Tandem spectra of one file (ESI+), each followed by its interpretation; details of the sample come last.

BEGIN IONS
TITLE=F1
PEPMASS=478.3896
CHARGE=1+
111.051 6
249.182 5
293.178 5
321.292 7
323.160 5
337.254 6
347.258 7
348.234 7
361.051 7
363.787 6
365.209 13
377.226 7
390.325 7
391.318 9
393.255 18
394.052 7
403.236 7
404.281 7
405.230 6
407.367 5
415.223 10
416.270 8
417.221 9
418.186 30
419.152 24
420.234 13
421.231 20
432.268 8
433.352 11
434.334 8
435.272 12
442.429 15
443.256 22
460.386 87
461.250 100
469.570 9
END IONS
Best ion formula, uncertain: C29H52NO4+. This scan alone may not settle the call. Eluted at 31.0 min.

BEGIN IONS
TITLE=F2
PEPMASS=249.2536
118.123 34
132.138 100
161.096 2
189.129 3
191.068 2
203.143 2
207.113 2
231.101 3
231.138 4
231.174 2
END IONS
Low-mass fragments fit 132.138 C7H18NO+, 118.123 C6H16NO+. Formula: undetermined. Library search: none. Eluted at 31.4 min.

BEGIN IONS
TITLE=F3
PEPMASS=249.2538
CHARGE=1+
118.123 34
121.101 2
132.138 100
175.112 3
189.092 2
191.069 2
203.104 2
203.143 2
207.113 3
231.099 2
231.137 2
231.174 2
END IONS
Low-mass fragments fit 132.138 C7H18NO+, 118.123 C6H16NO+. Formula: undetermined. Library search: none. Eluted at 30.9 min.

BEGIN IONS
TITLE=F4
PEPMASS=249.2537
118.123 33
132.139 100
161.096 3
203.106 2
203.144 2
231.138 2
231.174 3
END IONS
Low-mass fragments fit 132.139 C7H18NO+, 118.123 C6H16NO+. Formula: undetermined. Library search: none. Eluted at 31.6 min.

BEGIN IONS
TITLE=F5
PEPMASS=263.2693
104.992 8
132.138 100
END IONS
Best ion formula, uncertain: C14H35N2O2+. Eluted at 31.2 min.
Annotated peaks: m/z 132.138 C7H18NO+

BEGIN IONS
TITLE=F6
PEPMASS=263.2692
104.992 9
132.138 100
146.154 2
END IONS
Best ion formula, uncertain: C14H35N2O2+. Eluted at 31.3 min.
Annotated peaks: m/z 132.138 C7H18NO+

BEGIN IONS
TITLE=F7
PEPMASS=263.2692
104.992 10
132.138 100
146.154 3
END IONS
Best ion formula, uncertain: C14H35N2O2+. Eluted at 30.9 min.
Annotated peaks: m/z 132.138 C7H18NO+

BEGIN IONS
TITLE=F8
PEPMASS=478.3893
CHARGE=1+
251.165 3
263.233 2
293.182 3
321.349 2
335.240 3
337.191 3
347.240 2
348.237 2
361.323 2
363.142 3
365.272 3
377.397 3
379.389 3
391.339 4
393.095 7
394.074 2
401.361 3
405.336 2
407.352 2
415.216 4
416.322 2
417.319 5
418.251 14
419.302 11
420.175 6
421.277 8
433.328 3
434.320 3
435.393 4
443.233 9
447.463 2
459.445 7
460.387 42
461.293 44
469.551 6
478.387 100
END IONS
Best ion formula, uncertain: C29H52NO4+. This scan alone may not settle the call. Eluted at 31.2 min.

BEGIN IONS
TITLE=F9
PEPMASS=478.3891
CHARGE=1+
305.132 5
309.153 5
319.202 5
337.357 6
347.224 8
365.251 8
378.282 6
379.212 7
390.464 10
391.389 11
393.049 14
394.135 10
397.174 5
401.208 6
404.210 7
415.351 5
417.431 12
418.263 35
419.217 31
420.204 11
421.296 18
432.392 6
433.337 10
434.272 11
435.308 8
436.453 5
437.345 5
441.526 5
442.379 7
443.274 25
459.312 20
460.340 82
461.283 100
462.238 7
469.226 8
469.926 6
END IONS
Best ion formula, uncertain: C29H52NO4+. Eluted at 31.5 min.

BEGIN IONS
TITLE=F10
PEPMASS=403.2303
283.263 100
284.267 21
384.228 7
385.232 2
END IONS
Candidate ion formulas, none certain: C24H35O3S+ (53% of fragment height). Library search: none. Eluted at 31.0 min.

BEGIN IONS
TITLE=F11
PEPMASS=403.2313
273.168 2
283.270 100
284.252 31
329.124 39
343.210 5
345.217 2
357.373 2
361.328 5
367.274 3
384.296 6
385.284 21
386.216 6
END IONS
Best ion formula, uncertain: C20H35O8+. This scan alone may not settle the call. Eluted at 30.9 min.

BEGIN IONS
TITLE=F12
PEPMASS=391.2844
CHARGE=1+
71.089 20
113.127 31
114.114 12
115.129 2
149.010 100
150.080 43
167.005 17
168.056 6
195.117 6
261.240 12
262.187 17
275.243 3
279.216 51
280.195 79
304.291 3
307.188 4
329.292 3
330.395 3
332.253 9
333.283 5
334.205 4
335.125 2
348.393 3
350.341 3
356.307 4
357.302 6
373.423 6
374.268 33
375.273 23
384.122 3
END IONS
Best ion formula, uncertain: C24H39O4+. This scan alone may not settle the call. Some main peaks are unassigned, so the spectrum may be mixed. Eluted at 31.5 min.

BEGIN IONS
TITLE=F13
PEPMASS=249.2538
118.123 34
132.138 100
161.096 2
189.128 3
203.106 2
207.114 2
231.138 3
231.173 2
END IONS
Low-mass fragments fit 132.138 C7H18NO+, 118.123 C6H16NO+. Formula: undetermined. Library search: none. Eluted at 31.3 min.

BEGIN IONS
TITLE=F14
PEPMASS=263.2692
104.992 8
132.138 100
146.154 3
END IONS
Best ion formula, uncertain: C14H35N2O2+. Eluted at 31.6 min.
Annotated peaks: m/z 132.138 C7H18NO+

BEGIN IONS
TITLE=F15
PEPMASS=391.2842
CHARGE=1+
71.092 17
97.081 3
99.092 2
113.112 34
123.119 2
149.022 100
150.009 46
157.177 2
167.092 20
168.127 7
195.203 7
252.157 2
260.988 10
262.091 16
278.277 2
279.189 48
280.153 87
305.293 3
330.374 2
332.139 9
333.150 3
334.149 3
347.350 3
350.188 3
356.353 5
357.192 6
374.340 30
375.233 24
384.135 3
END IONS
Best ion formula, uncertain: C24H39O4+. Eluted at 31.6 min.

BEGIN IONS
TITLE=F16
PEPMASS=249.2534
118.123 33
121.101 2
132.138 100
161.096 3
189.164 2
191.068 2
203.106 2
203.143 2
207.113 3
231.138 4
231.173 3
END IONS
Low-mass fragments fit 132.138 C7H18NO+, 118.123 C6H16NO+. Formula: undetermined. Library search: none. Eluted at 31.1 min.

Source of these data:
Organism: Homo sapiens
Acquired on: LTQ Velos ETD
Method: LC-MS/MS lipidomics positive mode
Clinical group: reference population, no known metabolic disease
Material: blood plasma
Title: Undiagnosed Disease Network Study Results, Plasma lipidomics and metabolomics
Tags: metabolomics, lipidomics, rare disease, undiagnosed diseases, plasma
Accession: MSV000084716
